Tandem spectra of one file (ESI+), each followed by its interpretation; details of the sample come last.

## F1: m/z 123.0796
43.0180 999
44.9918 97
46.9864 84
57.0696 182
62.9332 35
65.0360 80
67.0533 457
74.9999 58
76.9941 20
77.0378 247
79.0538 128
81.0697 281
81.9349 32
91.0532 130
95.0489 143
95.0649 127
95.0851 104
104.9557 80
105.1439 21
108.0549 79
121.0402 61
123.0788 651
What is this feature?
Tentative composition C8H11O+. Estimated probability 0.55. Retention time: 9.2 min.
Assigned peaks: 43.0180 = C2H3O+ | 57.0696 = C4H9+ | 67.0533 = C5H7+ | 77.0378 = C6H5+ | 79.0538 = C6H7+ | 81.0697 = C6H9+ | 91.0532 = C7H7+ | 95.0489 = C6H7O+ | 95.0851 = C7H11+ | 123.0788 = C8H11O+ precursor

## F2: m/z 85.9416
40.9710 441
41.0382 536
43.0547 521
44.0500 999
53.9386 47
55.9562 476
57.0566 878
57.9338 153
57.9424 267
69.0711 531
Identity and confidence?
No formula scored well. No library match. Retention time: 9.2 min.

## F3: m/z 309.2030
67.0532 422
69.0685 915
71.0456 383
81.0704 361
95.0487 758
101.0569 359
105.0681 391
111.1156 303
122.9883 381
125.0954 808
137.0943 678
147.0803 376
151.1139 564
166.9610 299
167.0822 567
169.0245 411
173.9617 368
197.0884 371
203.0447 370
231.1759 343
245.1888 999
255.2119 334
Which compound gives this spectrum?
By mass alone: 111.1156 C8H15+, 81.0704 C6H9+. No formula scored well. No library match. Retention time: 9.3 min.

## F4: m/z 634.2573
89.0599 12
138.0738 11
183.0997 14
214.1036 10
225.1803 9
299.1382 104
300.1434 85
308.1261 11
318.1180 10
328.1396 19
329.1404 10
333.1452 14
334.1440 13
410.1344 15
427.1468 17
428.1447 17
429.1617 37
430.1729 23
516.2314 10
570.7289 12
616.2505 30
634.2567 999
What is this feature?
By mass alone: 89.0599 C4H9O2+. No formula scored well. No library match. Retention time: 9.5 min.

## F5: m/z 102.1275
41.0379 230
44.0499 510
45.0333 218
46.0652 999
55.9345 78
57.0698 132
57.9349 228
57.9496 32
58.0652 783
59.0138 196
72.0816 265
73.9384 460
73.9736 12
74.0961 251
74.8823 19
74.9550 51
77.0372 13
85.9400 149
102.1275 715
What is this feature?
Tentatively Triethylamine, CCN(CC)CC (C6H15N, [M+H]+). Likely class: Organonitrogen compounds. Estimated probability 0.57. Retention time: 9.7 min.
Possible structures for C6H15N [M+H]+ (probability): Triethylamine, CCN(CC)CC: 57% | none of these: 43%
Assigned peaks: 41.0379 = C3H5+ | 44.0499 = C2H6N+ | 46.0652 = C2H8N+ | 57.0698 = C4H9+ | 58.0652 = C3H8N+ | 72.0816 = C4H10N+ | 74.0961 = C4H12N+ | 102.1275 = C6H16N+ precursor

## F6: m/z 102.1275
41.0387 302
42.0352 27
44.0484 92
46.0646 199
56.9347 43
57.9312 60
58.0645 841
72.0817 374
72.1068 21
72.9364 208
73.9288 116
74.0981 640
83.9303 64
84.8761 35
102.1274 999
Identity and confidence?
Tentatively Triethylamine, CCN(CC)CC (C6H15N, [M+H]+). Likely class: Organonitrogen compounds. Estimated probability 0.58. Retention time: 9.7 min.
Possible structures for C6H15N [M+H]+ (probability): Triethylamine, CCN(CC)CC: 58% | none of these: 42%
Assigned peaks: 41.0387 = C3H5+ | 44.0484 = C2H6N+ | 46.0646 = C2H8N+ | 58.0645 = C3H8N+ | 72.0817 = C4H10N+ | 102.1274 = C6H16N+ precursor

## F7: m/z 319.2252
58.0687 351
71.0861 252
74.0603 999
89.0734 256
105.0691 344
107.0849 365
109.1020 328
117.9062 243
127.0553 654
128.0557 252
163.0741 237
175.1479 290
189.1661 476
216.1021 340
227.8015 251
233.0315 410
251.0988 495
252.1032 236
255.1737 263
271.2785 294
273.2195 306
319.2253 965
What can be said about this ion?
Precursor loses CH2O2 to 273.2195. By mass alone: 109.1020 C8H13+, 107.0849 C8H11+, 74.0603 C3H8NO+, 71.0861 C5H11+. No formula scored well. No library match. Retention time: 9.9 min.

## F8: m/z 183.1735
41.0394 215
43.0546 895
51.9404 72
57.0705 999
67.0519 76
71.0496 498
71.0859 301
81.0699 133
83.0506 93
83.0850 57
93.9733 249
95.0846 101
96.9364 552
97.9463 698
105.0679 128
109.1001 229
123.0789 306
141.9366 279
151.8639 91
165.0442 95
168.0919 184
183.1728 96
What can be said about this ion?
Tentatively Dodecanoic acid, CCCCCCCCCCCC(=O)O or a related isomer (C12H24O2, [M+H-H2O]+). Estimated probability 0.69. Retention time: 9.9 min.
Possible structures for C12H24O2 [M+H-H2O]+ (probability): Dodecanoic acid, CCCCCCCCCCCC(=O)O: 69% | Octyl butyrate, CCCCCCCCOC(=O)CCC: 6% | Octyl isobutyrate, CCCCCCCCOC(=O)C(C)C: 4% | none of these: 21%
Assigned peaks: 41.0394 = C3H5+ | 43.0546 = C3H7+ | 57.0705 = C4H9+ | 71.0496 = C4H7O+ | 71.0859 = C5H11+ | 81.0699 = C6H9+ | 83.0850 = C6H11+ | 95.0846 = C7H11+ | 109.1001 = C8H13+ | 183.1728 = C12H23O+ precursor

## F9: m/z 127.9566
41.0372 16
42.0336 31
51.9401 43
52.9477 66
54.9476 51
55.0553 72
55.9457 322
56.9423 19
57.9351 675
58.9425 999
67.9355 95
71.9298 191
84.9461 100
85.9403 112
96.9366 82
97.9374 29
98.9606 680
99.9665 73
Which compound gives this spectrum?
Reads as inorganic or metal-containing ion. Estimated probability 0.80. Retention time: 10.0 min.

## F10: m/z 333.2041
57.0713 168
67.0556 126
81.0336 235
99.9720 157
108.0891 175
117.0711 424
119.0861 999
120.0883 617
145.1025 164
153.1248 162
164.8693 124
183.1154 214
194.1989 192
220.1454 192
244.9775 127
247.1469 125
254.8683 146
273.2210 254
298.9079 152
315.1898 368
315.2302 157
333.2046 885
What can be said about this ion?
By mass alone: 119.0861 C9H11+. No formula scored well. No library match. Retention time: 10.0 min.

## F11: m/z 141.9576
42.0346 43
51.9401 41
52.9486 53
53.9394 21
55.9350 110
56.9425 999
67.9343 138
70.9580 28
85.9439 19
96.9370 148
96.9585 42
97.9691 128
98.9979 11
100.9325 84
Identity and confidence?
Reads as inorganic or metal-containing ion. Estimated probability 0.80. Retention time: 10.3 min.

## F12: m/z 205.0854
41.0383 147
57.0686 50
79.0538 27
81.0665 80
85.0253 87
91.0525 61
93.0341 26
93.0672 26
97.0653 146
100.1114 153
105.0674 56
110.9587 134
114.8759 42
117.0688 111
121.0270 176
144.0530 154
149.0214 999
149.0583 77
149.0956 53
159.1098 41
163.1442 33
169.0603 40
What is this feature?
The ion is C12H13O3+. A better scan would help confirm this. Much of the strong signal is not assigned to this ion. Retention time: 10.6 min.

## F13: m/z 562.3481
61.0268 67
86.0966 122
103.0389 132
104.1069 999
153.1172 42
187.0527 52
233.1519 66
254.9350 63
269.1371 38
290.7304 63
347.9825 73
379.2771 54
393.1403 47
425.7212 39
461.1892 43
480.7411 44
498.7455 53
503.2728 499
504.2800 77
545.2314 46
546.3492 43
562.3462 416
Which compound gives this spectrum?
Tentatively the lipid LPC 18:0;O (C26H54NO8P, [M+Na]+). Estimated probability 0.83. Retention time: 10.6 min.
Assigned peaks: 86.0966 = C5H12N+ | 103.0389 = C4H7O3+ | 104.1069 = C5H14NO+ | 503.2728 = C23H45NaO8P+ | 562.3462 = C26H54NNaO8P+ precursor

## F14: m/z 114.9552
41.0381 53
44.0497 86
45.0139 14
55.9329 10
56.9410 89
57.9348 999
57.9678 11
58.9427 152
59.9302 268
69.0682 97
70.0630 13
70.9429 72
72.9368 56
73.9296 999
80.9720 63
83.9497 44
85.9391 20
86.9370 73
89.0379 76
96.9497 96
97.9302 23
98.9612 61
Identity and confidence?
Reads as inorganic or metal-containing ion. Estimated probability 0.80. Retention time: 10.8 min.

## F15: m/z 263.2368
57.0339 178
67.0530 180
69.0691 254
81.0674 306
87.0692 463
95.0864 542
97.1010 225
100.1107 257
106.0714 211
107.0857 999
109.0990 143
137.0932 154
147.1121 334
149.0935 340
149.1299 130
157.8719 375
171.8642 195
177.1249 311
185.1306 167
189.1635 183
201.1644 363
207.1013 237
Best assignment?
The ion is C18H31O+. Much of the strong signal is not assigned to this ion. Retention time: 10.9 min.

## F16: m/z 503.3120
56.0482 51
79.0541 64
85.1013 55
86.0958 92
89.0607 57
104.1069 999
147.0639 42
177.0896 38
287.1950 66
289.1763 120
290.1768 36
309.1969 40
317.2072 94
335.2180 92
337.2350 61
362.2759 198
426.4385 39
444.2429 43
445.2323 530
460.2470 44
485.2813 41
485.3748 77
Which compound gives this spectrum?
Tentative composition C28H43N2O6+. Estimated probability 0.54. Retention time: 11.1 min.
Assigned peaks: 79.0541 = C6H7+ | 85.1013 = C6H13+ | 86.0958 = C5H12N+ | 104.1069 = C5H14NO+ | 147.0639 = C6H11O4+ | 287.1950 = C14H27N2O4+ | 289.1763 = C13H25N2O5+ | 317.2072 = C15H29N2O5+ | 335.2180 = C15H31N2O6+ | 445.2323 = C24H33N2O6+

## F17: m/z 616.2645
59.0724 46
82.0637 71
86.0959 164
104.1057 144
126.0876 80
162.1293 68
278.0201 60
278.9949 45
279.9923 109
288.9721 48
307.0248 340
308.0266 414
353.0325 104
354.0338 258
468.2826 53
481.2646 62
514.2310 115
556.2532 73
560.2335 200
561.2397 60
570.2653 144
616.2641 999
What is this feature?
By mass alone: 104.1057 C5H14NO+, 86.0959 C5H12N+. No formula scored well. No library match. Retention time: 11.2 min.

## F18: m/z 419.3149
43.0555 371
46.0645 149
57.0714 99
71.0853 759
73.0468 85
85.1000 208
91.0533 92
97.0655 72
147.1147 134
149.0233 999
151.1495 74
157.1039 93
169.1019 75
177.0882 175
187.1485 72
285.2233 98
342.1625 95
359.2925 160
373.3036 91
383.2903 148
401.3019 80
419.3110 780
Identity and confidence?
Precursor loses C2H4O2 to 359.2925. By mass alone: 169.1019 C13H13+, 97.0655 C6H9O+, 85.1000 C6H13+, 71.0853 C5H11+, 46.0645 C2H8N+. No formula scored well. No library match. Retention time: 11.7 min.

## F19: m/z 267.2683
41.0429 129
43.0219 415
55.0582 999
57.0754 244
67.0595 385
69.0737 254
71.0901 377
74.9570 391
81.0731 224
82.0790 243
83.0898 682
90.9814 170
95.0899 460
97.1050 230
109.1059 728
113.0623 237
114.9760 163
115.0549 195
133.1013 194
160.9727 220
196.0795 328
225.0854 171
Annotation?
The ion is C18H35O+. Much of the strong signal is not assigned to this ion. Retention time: 12.1 min.

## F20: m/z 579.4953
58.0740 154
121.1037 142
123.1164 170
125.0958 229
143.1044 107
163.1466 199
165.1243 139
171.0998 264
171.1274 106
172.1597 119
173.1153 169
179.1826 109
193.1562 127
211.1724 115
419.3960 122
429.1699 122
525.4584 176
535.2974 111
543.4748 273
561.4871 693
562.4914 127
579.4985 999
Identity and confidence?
Precursor loses 2 H2O to 543.4748. By mass alone: 123.1164 C9H15+. No formula scored well. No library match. Retention time: 12.2 min.

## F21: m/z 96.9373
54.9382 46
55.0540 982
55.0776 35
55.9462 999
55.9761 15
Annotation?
Reads as inorganic or metal-containing ion. A better scan would help confirm this. Estimated probability 0.77. Retention time: 12.2 min.

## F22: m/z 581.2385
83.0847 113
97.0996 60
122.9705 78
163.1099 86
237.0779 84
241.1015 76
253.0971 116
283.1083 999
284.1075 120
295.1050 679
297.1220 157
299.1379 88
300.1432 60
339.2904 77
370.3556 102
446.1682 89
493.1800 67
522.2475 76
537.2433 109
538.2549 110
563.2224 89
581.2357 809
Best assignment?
Tentative composition C33H33N4O6+. A better scan would help confirm this. Estimated probability 0.73. Retention time: 12.4 min.
Assigned peaks: 83.0847 = C6H11+ | 241.1015 = C19H13+ | 253.0971 = C15H13N2O2+ | 283.1083 = C16H15N2O3+ | 284.1075 = C20H14NO+ | 297.1220 = C17H17N2O3+ | 299.1379 = C17H19N2O3+ | 300.1432 = C14H22NO6+ | 446.1682 = C25H24N3O5+ | 581.2357 = C33H33N4O6+ precursor

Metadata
Sample origin: Homo sapiens
Instrument: 6545 Q-TOF LC/MS
Study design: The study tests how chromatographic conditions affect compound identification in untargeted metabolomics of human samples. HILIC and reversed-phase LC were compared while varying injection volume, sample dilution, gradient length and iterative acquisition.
Dose: 5 uL injection
Method: reversed-phase LC
Dataset: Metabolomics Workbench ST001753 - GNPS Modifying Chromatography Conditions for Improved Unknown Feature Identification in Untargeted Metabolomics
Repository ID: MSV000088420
